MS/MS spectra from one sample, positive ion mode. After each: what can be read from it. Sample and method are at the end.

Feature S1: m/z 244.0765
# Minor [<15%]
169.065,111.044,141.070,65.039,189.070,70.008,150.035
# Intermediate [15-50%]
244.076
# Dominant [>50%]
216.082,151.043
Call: Formula candidates: C17H10NO+ 0.59. If right, neutral C17H9NO, [M+H]+. Assuming C17H10NO+: assigned ions: 216.082 C16H10N+, 189.070 C15H9+. Losses from the precursor: CO to 216.082. It comes off at 6.7 min.

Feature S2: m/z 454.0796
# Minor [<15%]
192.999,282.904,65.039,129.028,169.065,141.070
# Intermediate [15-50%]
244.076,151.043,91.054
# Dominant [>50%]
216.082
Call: Best ion formula, uncertain: C22H21Cl2FNO4+. What was isolated is the M+2 isotope of that ion. It comes off at 6.7 min.

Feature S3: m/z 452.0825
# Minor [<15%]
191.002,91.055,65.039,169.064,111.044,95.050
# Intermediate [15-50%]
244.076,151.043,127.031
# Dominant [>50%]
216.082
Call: Tentatively CC1(C)C(C=C(Cl)Cl)C1C(=O)OC(C(N)=O)c1ccc(F)c(Oc2ccccc2)c1 (C22H20Cl2FNO4, [M+H]+). Class: Benzene and substituted derivatives. It comes off at 6.8 min.
Peak assignments: 111.044: C6H7O2+ | 127.031: C7H8Cl+ | 169.064: C12H9O+
Candidates for C22H20Cl2FNO4 [M+H]+, with the chance of each: CC1(C)C(C=C(Cl)Cl)C1C(=O)OC(C(N)=O)c1ccc(F)c(Oc2ccccc2)c1 0.66 | other 0.34

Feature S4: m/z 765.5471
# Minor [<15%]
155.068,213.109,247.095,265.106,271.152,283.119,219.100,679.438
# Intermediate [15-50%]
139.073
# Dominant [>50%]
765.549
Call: Best ion formula, uncertain: C42H78NaO10+. This ion alone may not settle the call. It comes off at 9.4 min.
Peak assignments: 139.073: C6H12NaO2+ | 155.068: C6H12NaO3+ | 213.109: C9H18NaO4+ | 219.100: C11H16NaO3+ | 247.095: C12H16NaO4+ | 271.152: C12H24NaO5+ | 283.119: C14H19O6+ | 679.438: C36H64NaO10+ (C6H14 lost) | 765.549: precursor

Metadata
MS platform: Q Exactive Plus
Study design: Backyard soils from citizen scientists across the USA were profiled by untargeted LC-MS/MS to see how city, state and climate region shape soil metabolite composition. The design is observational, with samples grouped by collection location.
Sample metadata: method: C18 reverse phase, positive mode, Q Exactive Plus; state: MO; material: backyard soil; setting: city: Blue Springs; extract: methanol/dichloromethane/ethyl acetate/acetonitrile 1:1:1:1
Project: Universtiy of Oklahoma USA soils 2019
